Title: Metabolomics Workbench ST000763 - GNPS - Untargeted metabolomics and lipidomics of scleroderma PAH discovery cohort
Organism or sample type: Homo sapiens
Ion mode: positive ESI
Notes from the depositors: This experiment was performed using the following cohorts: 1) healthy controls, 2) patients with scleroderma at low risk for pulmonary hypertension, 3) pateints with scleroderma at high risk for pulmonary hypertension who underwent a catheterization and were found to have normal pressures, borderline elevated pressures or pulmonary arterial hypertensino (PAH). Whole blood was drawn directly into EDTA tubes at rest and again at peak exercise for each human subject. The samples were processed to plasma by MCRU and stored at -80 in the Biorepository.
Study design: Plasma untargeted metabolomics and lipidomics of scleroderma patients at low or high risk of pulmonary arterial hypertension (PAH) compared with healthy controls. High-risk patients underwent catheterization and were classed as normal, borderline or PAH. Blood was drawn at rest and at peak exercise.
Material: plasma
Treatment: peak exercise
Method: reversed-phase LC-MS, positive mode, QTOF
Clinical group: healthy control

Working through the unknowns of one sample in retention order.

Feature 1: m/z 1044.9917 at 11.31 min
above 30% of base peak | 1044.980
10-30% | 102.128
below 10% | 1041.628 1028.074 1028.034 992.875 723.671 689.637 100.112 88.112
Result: Fragments with one fitting formula: 102.128 C6H16N+, 100.112 C6H14N+, 88.112 C5H14N+. No formula scored well. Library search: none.

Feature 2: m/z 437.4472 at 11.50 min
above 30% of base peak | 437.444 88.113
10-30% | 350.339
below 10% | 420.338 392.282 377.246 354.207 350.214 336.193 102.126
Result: Fragments with one fitting formula: 88.113 C5H14N+. Candidate ion formulas, none certain: C28H57N2O+, score 0.21. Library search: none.

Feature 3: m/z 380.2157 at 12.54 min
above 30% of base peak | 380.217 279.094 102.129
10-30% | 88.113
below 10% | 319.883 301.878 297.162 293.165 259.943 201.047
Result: Fragments with one fitting formula: 102.129 C6H16N+, 88.113 C5H14N+. No formula scored well. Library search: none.

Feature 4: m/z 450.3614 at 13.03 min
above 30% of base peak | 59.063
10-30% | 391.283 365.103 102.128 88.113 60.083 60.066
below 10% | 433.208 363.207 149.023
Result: Fragments with one fitting formula: 102.128 C6H16N+, 88.113 C5H14N+. No formula scored well. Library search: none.

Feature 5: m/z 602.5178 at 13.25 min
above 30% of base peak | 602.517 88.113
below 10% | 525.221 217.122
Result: Fragments with one fitting formula: 88.113 C5H14N+. Candidate ion formulas, none certain: C38H68NO4+, score 0.16. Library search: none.

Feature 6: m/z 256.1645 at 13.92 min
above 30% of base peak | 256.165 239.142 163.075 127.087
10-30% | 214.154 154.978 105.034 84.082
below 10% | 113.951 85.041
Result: Best ion formula, uncertain: C12H22N3O3+. Estimated probability 0.87.
Fragment ions: 105.034 = C7H5O+ | 127.087 = C6H11N2O+ | 163.075 = C10H11O2+ (loss of C2H11N3O) | 214.154 = C10H20N3O2+ (loss of C2H2O) | 256.165 = C12H22N3O3+ precursor

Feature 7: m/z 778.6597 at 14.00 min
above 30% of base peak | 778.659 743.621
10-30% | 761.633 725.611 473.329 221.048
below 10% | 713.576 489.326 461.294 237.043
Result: Losses from the precursor: NH3 to 761.633, H2O + NH3 to 743.621. No formula scored well. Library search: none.

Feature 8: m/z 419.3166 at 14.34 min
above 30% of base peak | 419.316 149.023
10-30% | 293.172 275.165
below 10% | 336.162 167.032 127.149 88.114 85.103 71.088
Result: [M+H]+ of C26H42O4; a weak lead is Diisononyl phthalate, CC(C)CCCCCCOC(=O)c1ccccc1C(=O)OCCCCCCC(C)C or something close to it. Likely class: Benzene and substituted derivatives. A better scan would help confirm this. Estimated probability 0.51.
Fragment ions: 85.103 = C6H13+ | 127.149 = C9H19+ | 149.023 = C8H5O3+ | 275.165 = C17H23O3+ | 419.316 = C26H43O4+ precursor
Chance of each structure for C26H42O4 [M+H]+: Diisononyl phthalate, CC(C)CCCCCCOC(=O)c1ccccc1C(=O)OCCCCCCC(C)C: 51% | Bis(3,5,5-trimethylhexyl) phthalate, CC(CCOC(=O)c1ccccc1C(=O)OCCC(C)CC(C)(C)C)CC(C)(C)C: 8% | Dinonyl phthalate, CCCCCCCCCOC(=O)c1ccccc1C(=O)OCCCCCCCCC: 4% | bis(4,6-dimethylheptyl) benzene-1,2-dicarboxylate, CC(C)CC(C)CCCOC(=O)c1ccccc1C(=O)OCCCC(C)CC(C)C: 3% | something else: 34%

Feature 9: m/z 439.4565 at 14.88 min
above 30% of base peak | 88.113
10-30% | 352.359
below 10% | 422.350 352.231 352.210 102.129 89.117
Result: Fragments with one fitting formula: 102.129 C6H16N+, 88.113 C5H14N+. No formula scored well. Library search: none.

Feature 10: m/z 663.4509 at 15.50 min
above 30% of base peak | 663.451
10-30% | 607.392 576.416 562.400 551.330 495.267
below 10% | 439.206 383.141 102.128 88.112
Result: Losses from the precursor: C4H8 to 607.392. Fragments with one fitting formula: 102.128 C6H16N+, 88.112 C5H14N+. No formula scored well. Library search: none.

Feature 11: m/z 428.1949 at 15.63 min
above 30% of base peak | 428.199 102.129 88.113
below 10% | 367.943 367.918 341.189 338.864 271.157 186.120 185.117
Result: Fragments with one fitting formula: 102.129 C6H16N+, 88.113 C5H14N+. No formula scored well. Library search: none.

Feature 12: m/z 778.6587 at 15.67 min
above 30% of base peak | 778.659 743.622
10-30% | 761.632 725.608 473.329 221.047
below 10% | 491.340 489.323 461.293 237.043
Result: Losses from the precursor: NH3 to 761.632, H2O + NH3 to 743.622. No formula scored well. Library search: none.

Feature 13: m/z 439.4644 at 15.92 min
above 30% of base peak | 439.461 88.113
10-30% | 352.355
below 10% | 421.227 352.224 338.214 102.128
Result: Best ion formula, uncertain: C28H59N2O+. Estimated probability 0.77.
Fragment ions: 88.113 = C5H14N+ | 102.128 = C6H16N+ | 352.355 = C23H46NO+ (loss of C5H13N) | 439.461 = C28H59N2O+ precursor

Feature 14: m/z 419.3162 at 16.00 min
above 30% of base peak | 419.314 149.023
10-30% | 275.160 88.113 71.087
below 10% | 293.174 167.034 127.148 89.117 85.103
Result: Ion C26H43O4+, likely [M+H]+ of C26H42O4; structure open. Likely class: Benzene and substituted derivatives. A better scan would help confirm this. Estimated probability 0.84.
Fragment ions: 71.087 = C5H11+ | 127.148 = C9H19+ | 149.023 = C8H5O3+ | 167.034 = C8H7O4+ | 293.174 = C17H25O4+ | 419.314 = C26H43O4+ precursor
Chance of each structure for C26H42O4 [M+H]+: Diisononyl phthalate, CC(C)CCCCCCOC(=O)c1ccccc1C(=O)OCCCCCCC(C)C: 25% | bis(4,5-dimethylheptyl) benzene-1,2-dicarboxylate, CCC(C)C(C)CCCOC(=O)c1ccccc1C(=O)OCCCC(C)C(C)CC: 5% | CCCC(C)(C)CCCOC(=O)c1ccccc1C(=O)OCCCC(C)CC(C)C: 5% | Octyl decyl phthalate, CCCCCCCCCCOC(=O)c1ccccc1C(=O)OCCCCCCCC: 5% | something else: 60%

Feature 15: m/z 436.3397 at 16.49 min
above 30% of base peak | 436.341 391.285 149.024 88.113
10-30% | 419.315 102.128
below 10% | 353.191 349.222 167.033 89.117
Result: The ion is C26H46NO4+. Likely class: Benzene and substituted derivatives. A better scan would help confirm this. Estimated probability 0.95.
Fragment ions: 149.024 = C8H5O3+ | 167.033 = C8H7O4+ | 391.285 = C24H39O4+ (loss of C2H7N) | 419.315 = C26H43O4+ (loss of NH3) | 436.341 = C26H46NO4+ precursor

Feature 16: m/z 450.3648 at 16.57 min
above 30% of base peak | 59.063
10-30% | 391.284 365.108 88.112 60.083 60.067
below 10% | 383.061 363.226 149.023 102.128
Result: Fragments with one fitting formula: 102.128 C6H16N+, 88.112 C5H14N+. No formula scored well. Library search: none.

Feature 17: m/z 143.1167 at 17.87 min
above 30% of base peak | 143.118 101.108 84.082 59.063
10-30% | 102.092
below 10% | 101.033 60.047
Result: Ion C7H15N2O+, likely [M+H]+ of C7H14N2O; structure open. Estimated probability 0.83.
Fragment ions: 84.082 = C5H10N+ (loss of C2H5NO) | 101.108 = C5H13N2+ (loss of C2H2O) | 102.092 = C5H12NO+ (loss of C2H3N) | 143.118 = C7H15N2O+ precursor

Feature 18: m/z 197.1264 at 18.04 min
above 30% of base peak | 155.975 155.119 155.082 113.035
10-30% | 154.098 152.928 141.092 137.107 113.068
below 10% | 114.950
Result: Fragments with one fitting formula: 155.119 C8H15N2O+, 137.107 C8H13N2+. No formula scored well. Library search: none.
